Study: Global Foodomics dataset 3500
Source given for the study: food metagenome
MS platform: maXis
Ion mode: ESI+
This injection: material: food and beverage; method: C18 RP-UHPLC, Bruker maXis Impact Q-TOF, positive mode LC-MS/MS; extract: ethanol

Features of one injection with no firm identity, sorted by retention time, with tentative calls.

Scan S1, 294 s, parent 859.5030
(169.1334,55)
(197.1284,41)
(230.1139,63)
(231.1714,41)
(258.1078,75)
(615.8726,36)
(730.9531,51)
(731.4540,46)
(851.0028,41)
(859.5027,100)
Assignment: Small ions: 169.1334 C9H17N2O+.

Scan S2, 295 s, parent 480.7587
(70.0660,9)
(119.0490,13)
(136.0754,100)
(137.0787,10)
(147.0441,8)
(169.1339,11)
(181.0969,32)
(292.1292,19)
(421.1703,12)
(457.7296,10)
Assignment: Small ions: 169.1339 C9H17N2O+.

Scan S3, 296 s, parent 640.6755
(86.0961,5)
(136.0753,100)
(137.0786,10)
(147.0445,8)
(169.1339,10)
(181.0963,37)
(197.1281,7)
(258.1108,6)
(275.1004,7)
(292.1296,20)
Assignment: Small ions: 169.1339 C9H17N2O+, 86.0961 C5H12N+.

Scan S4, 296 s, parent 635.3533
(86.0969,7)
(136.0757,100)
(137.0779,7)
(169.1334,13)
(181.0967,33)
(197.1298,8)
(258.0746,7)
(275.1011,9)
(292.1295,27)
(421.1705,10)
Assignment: Small ions: 169.1334 C9H17N2O+, 136.0757 C8H10NO+, 86.0969 C5H12N+.

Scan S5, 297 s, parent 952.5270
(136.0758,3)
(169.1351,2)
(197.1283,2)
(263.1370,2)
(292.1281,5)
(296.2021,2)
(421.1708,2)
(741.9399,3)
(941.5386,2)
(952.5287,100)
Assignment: Small ions: 136.0758 C8H10NO+.

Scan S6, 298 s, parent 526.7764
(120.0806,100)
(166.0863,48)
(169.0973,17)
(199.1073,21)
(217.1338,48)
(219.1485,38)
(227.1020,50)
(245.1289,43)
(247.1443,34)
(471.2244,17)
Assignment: Small ions: 169.0973 C8H13N2O2+, 120.0806 C8H10N+.

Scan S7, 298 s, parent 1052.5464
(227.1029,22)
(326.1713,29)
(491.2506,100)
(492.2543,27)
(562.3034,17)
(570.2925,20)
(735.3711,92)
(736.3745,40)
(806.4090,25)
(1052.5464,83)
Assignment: Tentatively CC(NC(=O)C(NC(=O)C(N)Cc1ccccc1)C(C)C)C(=O)N1CCCC1C(=O)NC(Cc1ccccc1)C(=O)N1CCCC1C(=O)NC(CCC(=O)O)C(=O)NC(C(=O)NC(Cc1ccccc1)C(=O)O)C(C)C or a related isomer (C55H73N9O12, [M+H]+). Class: Carboxylic acids and derivatives. (p = 0.67).
Ranked candidates for C55H73N9O12 [M+H]+: CC(NC(=O)C(NC(=O)C(N)Cc1ccccc1)C(C)C)C(=O)N1CCCC1C(=O)NC(Cc1ccccc1)C(=O)N1CCCC1C(=O)NC(CCC(=O)O)C(=O)NC(C(=O)NC(Cc1ccccc1)C(=O)O)C(C)C, p=0.67; not listed, p=0.33

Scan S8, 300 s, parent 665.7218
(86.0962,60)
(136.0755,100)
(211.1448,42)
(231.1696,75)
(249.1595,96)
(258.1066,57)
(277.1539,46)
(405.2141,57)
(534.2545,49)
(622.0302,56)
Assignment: Small ions: 136.0755 C8H10NO+, 86.0962 C5H12N+.

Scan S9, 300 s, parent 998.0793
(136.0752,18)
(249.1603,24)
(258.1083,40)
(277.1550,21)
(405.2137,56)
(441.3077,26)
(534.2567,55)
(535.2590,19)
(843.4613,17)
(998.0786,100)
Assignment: No confident match or formula.

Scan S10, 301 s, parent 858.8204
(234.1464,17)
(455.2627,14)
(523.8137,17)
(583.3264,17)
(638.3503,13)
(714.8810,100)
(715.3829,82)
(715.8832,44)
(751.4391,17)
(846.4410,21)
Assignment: Unknown.

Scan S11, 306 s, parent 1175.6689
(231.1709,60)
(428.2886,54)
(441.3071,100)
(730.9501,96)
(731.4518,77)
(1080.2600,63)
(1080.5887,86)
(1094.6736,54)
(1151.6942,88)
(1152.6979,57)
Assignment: Not annotated.

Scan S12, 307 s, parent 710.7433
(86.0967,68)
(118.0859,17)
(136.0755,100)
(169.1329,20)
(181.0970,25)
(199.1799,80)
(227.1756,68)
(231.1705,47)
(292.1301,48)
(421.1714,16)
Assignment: Small ions: 136.0755 C8H10NO+, 118.0859 C5H12NO2+, 86.0967 C5H12N+.

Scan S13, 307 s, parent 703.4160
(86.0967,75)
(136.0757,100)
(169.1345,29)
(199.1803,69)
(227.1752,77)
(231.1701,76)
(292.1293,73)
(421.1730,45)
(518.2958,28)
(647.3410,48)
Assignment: Small ions: 136.0757 C8H10NO+, 86.0967 C5H12N+.

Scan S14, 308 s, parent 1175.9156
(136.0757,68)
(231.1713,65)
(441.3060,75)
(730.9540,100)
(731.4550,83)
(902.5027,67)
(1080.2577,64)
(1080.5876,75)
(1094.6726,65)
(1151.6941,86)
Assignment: Small ions: 136.0757 C8H10NO+.

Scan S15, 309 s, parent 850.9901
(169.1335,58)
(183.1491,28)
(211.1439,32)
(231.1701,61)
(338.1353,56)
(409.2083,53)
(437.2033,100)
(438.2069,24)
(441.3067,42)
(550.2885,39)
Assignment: Small ions: 169.1335 C9H17N2O+.

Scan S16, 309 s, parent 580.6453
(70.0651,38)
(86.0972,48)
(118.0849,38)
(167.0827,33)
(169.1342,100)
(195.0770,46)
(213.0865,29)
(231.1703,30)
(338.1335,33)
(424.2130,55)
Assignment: Small ions: 169.1342 C9H17N2O+, 70.0651 C4H8N+.

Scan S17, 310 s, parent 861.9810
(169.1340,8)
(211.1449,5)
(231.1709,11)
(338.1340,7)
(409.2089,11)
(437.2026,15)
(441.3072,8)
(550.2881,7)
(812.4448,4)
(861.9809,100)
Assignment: Small ions: 169.1340 C9H17N2O+.

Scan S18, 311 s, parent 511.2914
(72.0813,8) <C4H10N+>
(120.0806,82) <C8H10N+>
(121.0838,8)
(166.0861,14) <C9H12NO2+>
(171.1493,14) <C9H19N2O+>
(219.1490,100) <C13H19N2O+>
(220.1519,15)
(247.1438,50) <C14H19N2O2+>
(248.1470,8)
(265.1545,22) <C14H21N2O3+>
Assignment: Tentatively Bilaid A, CC(C)C(NC(=O)C(N)Cc1ccccc1)C(=O)NC(C(=O)NC(Cc1ccccc1)C(=O)O)C(C)C or a related isomer (C28H38N4O5, [M+H]+). (p = 0.70).
Ranked candidates for C28H38N4O5 [M+H]+: Bilaid A, CC(C)C(NC(=O)C(N)Cc1ccccc1)C(=O)NC(C(=O)NC(Cc1ccccc1)C(=O)O)C(C)C, p=0.70; not listed, p=0.30

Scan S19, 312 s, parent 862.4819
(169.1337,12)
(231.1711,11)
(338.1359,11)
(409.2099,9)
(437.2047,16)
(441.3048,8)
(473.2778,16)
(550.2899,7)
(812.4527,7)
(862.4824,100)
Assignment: Small ions: 169.1337 C9H17N2O+.

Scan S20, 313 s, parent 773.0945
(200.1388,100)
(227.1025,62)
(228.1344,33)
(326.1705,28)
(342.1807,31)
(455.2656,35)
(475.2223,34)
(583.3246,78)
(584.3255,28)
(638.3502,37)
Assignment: No annotation.

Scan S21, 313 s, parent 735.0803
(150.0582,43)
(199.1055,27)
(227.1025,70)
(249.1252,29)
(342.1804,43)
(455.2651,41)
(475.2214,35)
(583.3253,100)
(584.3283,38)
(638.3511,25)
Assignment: Unassigned.

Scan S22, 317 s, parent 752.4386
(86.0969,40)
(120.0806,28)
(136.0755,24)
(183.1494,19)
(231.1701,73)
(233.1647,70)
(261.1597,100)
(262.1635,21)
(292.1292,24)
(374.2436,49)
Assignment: Small ions: 136.0755 C8H10NO+, 120.0806 C8H10N+, 86.0969 C5H12N+.

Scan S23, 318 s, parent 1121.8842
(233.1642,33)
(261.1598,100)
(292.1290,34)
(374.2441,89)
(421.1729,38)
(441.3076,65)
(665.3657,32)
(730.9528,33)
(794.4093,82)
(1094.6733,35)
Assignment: No annotation.

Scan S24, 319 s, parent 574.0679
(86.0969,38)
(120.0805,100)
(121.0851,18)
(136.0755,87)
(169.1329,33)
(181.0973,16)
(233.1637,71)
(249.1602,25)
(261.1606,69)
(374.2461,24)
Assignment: Small ions: 136.0755 C8H10NO+, 120.0805 C8H10N+, 86.0969 C5H12N+.

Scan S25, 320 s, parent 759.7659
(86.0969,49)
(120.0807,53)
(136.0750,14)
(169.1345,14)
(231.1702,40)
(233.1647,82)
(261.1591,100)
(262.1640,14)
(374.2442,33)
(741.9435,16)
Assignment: Small ions: 120.0807 C8H10N+, 86.0969 C5H12N+.

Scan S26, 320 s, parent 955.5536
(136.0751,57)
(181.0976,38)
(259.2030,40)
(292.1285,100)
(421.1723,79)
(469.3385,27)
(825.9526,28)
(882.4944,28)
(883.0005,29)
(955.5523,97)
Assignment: Not annotated.

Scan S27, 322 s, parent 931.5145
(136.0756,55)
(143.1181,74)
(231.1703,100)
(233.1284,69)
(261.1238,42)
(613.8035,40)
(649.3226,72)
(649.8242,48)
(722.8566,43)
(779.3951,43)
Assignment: Small ions: 143.1181 C7H15N2O+, 136.0756 C8H10NO+.

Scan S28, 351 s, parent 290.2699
(88.0767,12)
(118.0862,16) <C5H12NO2+>
(242.2471,100) <C15H32NO+>
(243.2513,17)
(272.2544,5)
(290.2704,53) <C16H36NO3+ precursor>
Assignment: C16H36NO3+; most likely C16H35NO3 as [M+H]+. No structure assigned. Class: Organonitrogen compounds. (p = 0.81).
Ranked candidates for C16H35NO3 [M+H]+: N,N-bis(2-hydroxyethyl)dodecan-1-amine oxide, CCCCCCCCCCCC[N+]([O-])(CCO)CCO, p=0.46; not listed, p=0.54

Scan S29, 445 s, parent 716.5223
(282.2819,10)
(283.2842,7)
(306.2795,100) <C20H36NO+>
(307.2833,20)
(573.4811,4)
Assignment: C39H75NO8P+; most likely C39H74NO8P as [M+H]+. No structure assigned. Class: Glycerophospholipids. (p = 0.96).
Ranked candidates for C39H74NO8P [M+H]+: LNAPE 16:0/N-18:2, CCCCCC=CCC=CCCCCCCCC(=O)NCCOP(=O)(O)OCC(O)COC(=O)CCCCCCCCCCCCCCC, p=0.30; CCCCCC=CCC=CCCCCCCCC(=O)NCCOP(=O)(O)OCC(COCCCCCCCCCCCCCC)OC(C)=O, p=0.08; CCCCCC=CCC=CCCCCCCCC(=O)NCCOP(=O)(O)OCC(COCCCCCCCCCCC(C)C)OC(=O)CC, p=0.04; not listed, p=0.58

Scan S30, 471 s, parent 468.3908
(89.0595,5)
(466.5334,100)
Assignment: Tentative composition C24H54NO7+. A better scan would help confirm this. Much of the strong signal is not assigned to this ion.
